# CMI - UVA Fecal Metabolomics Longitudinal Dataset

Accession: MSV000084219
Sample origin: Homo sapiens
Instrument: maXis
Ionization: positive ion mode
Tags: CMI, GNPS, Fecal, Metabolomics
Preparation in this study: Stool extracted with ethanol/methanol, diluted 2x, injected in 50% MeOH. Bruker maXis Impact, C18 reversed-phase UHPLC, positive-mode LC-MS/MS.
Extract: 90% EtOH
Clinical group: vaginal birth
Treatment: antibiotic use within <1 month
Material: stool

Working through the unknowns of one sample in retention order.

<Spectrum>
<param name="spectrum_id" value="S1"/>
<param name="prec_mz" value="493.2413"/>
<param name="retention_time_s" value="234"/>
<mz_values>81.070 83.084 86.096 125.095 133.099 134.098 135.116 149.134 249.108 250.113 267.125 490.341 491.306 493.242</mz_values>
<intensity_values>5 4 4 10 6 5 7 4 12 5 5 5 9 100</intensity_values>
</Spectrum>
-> Fragments with one fitting formula: 86.096 C5H12N+, 81.070 C6H9+. Formula: undetermined. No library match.

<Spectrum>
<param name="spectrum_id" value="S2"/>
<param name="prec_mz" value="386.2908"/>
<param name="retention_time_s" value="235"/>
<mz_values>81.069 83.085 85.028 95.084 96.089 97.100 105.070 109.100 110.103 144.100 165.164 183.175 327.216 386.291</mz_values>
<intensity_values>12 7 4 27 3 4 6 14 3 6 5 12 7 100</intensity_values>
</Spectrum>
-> Best ion formula, uncertain: C21H40NO5+. This scan alone may not settle the call.
Possible structures for C21H36O5 [M+NH4]+ (probability): Carboprost, CCCCCC(C)(O)C=CC1C(O)CC(O)C1CC=CCCCC(=O)O (18%); not listed (82%)
Peak assignments: 83.085: C6H11+; 85.028: C4H5O2+; 97.100: C7H13+; 105.070: C8H9+; 109.100: C8H13+; 165.164: C12H21+; 183.175: C12H23O+; 327.216: C18H31O5+; 386.291: C21H40NO5+ precursor

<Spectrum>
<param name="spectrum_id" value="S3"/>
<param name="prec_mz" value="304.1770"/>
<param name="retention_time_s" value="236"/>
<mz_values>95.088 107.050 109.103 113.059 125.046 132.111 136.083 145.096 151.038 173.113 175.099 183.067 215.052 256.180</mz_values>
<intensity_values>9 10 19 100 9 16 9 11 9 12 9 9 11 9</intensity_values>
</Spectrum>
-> Best ion formula, uncertain: C14H26NO6+. This scan alone may not settle the call.
Peak assignments: 107.050: C7H7O+; 113.059: C6H9O2+; 151.038: C8H7O3+

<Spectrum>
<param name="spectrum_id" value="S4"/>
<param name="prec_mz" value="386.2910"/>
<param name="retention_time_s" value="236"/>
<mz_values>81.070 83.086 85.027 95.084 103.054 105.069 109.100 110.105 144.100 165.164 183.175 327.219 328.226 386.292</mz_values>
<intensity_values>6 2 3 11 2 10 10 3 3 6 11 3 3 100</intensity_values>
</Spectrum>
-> Fragments with one fitting formula: 165.164 C12H21+, 105.069 C8H9+, 103.054 C8H7+, 81.070 C6H9+. Formula: undetermined. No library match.

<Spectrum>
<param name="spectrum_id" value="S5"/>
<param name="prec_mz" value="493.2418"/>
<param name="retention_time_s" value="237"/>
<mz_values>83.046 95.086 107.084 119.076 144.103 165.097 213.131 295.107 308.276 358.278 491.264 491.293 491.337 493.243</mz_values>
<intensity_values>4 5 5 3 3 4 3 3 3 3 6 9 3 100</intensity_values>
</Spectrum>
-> Formula: undetermined. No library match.

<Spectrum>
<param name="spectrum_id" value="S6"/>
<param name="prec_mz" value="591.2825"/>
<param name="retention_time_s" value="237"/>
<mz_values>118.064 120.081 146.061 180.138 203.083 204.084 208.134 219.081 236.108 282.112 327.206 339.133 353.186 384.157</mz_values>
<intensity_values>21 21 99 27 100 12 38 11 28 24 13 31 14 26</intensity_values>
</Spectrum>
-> Best ion formula, uncertain: C32H39N4O7+.

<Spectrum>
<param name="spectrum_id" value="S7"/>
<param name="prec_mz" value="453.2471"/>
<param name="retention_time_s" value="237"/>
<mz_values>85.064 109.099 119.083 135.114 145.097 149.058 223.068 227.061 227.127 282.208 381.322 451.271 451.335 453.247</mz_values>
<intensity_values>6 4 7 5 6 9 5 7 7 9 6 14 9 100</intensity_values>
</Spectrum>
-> Possibly a dimer of the ion at 227.127. Formula: undetermined. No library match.

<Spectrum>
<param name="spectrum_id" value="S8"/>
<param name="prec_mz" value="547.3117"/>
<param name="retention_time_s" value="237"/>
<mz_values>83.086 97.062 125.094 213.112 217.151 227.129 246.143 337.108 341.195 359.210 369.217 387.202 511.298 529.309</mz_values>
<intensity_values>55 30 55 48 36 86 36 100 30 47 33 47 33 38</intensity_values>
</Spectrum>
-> Fragments with one fitting formula: 83.086 C6H11+. Formula: undetermined. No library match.

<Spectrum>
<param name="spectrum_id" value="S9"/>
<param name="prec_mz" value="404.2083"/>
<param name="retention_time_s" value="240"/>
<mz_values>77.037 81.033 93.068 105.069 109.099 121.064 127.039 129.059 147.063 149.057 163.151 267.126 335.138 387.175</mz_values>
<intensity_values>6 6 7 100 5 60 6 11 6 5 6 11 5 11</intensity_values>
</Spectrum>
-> C23H26N5O2+; most likely C23H25N5O2 as [M+H]+. No structure assigned.
Peak assignments: 77.037: C6H5+; 81.033: C5H5O+; 105.069: C8H9+; 121.064: C8H9O+

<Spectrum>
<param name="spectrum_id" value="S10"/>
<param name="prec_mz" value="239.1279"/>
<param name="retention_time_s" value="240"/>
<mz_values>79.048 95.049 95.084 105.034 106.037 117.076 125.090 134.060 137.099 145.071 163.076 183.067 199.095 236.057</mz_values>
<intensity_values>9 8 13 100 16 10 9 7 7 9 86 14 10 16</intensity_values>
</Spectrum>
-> Best ion formula, uncertain: C13H19O4+.

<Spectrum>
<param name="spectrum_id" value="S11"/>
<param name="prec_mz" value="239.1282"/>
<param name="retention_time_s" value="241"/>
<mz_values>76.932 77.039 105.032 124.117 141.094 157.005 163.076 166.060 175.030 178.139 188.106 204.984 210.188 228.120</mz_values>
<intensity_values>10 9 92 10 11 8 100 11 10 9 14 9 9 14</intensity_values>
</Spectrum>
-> C13H19O4+; most likely C13H18O4 as [M+H]+. No structure assigned.

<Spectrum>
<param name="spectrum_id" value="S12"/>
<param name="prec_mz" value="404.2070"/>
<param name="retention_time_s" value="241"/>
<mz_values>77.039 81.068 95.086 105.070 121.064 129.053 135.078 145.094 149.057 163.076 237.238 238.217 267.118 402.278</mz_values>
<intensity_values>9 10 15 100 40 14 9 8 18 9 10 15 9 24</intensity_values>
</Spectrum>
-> Best ion formula, uncertain: C22H30NO6+.
Peak assignments: 77.039: C6H5+; 95.086: C7H11+; 105.070: C8H9+; 121.064: C8H9O+

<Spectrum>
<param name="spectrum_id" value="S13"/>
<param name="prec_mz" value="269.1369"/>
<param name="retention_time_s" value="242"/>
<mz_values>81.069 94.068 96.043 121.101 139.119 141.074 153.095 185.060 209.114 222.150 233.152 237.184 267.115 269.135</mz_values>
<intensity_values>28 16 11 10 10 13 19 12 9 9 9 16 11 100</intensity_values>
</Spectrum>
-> Mass differences fit C2H4O2 to 209.114. Formula: undetermined. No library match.

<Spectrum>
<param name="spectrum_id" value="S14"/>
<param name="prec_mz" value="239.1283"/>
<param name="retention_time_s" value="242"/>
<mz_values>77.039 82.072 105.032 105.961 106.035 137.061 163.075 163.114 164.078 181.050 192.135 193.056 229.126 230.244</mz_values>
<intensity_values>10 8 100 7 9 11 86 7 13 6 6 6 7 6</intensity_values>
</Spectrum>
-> C13H19O4+; most likely C13H18O4 as [M+H]+. No structure assigned. Much of the strong signal is not assigned to this ion.

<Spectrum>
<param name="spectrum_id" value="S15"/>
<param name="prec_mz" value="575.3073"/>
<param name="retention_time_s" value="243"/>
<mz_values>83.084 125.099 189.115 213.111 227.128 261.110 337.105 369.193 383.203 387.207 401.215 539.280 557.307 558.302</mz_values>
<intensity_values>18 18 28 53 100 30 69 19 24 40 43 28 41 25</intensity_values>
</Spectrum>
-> Composition C28H47O12+; not identified further. This scan alone may not settle the call.

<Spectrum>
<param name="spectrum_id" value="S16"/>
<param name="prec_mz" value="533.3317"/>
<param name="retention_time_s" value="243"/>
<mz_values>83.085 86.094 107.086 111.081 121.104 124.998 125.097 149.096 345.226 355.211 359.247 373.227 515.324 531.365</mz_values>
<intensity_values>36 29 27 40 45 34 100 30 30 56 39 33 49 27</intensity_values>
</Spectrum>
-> Best ion formula, uncertain: C27H49O10+. This scan alone may not settle the call.

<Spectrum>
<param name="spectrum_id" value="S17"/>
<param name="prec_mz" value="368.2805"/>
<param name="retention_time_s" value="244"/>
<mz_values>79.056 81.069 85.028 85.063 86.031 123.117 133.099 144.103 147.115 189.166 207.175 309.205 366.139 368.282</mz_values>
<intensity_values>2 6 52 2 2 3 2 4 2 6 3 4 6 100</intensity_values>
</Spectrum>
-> Fragments with one fitting formula: 123.117 C9H15+, 85.028 C4H5O2+. Ranked ion formulas (unconfirmed): C21H38NO4+ (score 0.42, explains 36%). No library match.

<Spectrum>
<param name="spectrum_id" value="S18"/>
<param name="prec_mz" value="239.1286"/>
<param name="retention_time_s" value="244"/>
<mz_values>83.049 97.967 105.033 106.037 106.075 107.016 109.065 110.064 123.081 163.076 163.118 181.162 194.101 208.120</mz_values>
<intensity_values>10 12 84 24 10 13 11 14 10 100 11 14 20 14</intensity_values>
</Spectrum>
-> C13H19O4+; most likely C13H18O4 as [M+H]+. No structure assigned. This scan alone may not settle the call.
Peak assignments: 83.049: C5H7O+; 105.033: C7H5O+; 109.065: C7H9O+; 163.076: C10H11O2+

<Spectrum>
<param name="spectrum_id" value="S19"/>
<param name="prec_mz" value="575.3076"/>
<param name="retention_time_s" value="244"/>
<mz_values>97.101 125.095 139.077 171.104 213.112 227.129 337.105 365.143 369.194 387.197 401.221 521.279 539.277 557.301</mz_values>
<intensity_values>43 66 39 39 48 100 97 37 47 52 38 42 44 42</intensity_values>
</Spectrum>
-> Composition C28H47O12+; not identified further. This scan alone may not settle the call.

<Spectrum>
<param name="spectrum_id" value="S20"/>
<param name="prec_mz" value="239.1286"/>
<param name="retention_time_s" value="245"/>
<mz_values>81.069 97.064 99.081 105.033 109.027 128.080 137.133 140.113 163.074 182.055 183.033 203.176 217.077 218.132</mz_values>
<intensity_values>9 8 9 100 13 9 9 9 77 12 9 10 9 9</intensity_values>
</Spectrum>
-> C13H19O4+; most likely C13H18O4 as [M+H]+. No structure assigned. This scan alone may not settle the call.
Possible structures for C13H18O4 [M+H]+ (probability): 1-(2-hydroxypropoxy)propan-2-yl benzoate, CC(O)COCC(C)OC(=O)c1ccccc1 (17%); 1-(1-hydroxypropan-2-yloxy)propan-2-yl benzoate, CC(CO)OCC(C)OC(=O)c1ccccc1 (8%); 2-(2-hydroxypropoxy)propyl benzoate, CC(O)COC(C)COC(=O)c1ccccc1 (8%); 3-(3-hydroxypropoxy)propyl benzoate, O=C(OCCCOCCCO)c1ccccc1 (5%); 2-(1-hydroxypropan-2-yloxy)propyl benzoate, CC(CO)OC(C)COC(=O)c1ccccc1 (4%); not listed (58%)
Peak assignments: 81.069: C6H9+; 97.064: C6H9O+; 105.033: C7H5O+; 137.133: C10H17+; 163.074: C10H11O2+

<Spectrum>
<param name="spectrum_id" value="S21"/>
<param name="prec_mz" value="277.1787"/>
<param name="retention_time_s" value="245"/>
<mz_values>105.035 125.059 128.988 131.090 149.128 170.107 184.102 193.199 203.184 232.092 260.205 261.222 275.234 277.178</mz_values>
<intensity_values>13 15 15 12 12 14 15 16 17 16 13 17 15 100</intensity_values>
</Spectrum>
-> Best ion formula, uncertain: C15H26NaO3+. This scan alone may not settle the call. Much of the strong signal is not assigned to this ion.

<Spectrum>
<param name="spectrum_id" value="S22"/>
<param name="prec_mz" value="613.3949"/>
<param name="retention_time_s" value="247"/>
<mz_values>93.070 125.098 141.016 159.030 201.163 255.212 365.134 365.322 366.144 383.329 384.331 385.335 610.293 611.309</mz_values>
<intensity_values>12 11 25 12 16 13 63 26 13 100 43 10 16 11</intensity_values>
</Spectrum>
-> C33H57O10+; most likely C33H56O10 as [M+H]+. No structure assigned.

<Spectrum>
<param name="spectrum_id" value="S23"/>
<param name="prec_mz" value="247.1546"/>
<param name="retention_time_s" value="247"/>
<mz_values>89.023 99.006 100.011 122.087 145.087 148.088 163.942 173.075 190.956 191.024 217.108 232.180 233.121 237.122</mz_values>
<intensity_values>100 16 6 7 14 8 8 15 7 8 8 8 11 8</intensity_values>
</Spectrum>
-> Best ion formula, uncertain: C12H23O5+.
Possible structures for C12H22O5 [M+H]+ (probability): butyl 2-(2-butoxy-2-oxoethoxy)acetate, CCCCOC(=O)COCC(=O)OCCCC (19%); dibutyl (s)-malate, CCCCOC(=O)CC(O)C(=O)OCCCC (13%); not listed (68%)
Peak assignments: 89.023: C3H5O3+; 99.006: C4H3O3+

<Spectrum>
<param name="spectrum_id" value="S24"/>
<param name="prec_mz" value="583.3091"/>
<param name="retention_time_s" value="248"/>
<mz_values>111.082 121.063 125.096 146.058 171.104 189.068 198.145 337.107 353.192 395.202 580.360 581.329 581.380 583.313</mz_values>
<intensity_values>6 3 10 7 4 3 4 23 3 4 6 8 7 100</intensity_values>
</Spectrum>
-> Fragments with one fitting formula: 125.096 C8H13O+. Formula: undetermined. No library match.

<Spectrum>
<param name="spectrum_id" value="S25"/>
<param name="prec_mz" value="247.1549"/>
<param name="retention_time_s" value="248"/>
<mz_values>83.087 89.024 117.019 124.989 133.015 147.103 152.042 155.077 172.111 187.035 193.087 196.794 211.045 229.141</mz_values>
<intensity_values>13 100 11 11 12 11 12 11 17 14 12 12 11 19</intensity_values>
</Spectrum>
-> Best ion formula, uncertain: C12H23O5+. This scan alone may not settle the call.

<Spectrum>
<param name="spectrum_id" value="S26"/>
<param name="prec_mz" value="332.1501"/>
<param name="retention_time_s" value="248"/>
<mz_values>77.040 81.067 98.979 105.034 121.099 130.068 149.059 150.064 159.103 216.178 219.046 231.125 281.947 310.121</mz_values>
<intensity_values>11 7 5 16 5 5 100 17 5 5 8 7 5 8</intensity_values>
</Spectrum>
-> Best ion formula, uncertain: C18H22NO5+.
Peak assignments: 149.059: C9H9O2+

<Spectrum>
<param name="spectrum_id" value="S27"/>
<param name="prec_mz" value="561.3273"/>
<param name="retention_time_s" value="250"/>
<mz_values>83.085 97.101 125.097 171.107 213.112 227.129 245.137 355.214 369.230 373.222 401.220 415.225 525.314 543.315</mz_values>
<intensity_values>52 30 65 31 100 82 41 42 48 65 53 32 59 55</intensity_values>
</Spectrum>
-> Composition C28H49O11+; not identified further. This scan alone may not settle the call.

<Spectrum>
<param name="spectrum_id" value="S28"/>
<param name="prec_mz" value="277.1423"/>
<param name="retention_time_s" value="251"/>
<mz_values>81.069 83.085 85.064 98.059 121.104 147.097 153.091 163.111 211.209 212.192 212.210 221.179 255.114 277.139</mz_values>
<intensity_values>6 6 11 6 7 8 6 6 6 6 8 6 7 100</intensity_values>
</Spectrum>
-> Fragments with one fitting formula: 163.111 C11H15O+, 153.091 C9H13O2+, 98.059 C5H8NO+, 83.085 C6H11+, 81.069 C6H9+. Formula: undetermined. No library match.

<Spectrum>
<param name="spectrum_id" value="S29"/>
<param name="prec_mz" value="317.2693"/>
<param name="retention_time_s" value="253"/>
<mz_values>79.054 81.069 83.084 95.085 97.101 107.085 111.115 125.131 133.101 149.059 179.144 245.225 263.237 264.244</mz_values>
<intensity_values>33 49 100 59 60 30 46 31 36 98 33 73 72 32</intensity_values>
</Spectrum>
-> [M+H]+ of C18H36O4; a weak lead is 9,10-Dihydroxystearic acid, CCCCCCCCC(O)C(O)CCCCCCCC(=O)O or something close to it.
Peak assignments: 79.054: C6H7+; 81.069: C6H9+; 83.084: C6H11+; 95.085: C7H11+; 97.101: C7H13+; 107.085: C8H11+; 133.101: C10H13+; 245.225: C18H29+; 263.237: C18H31O+
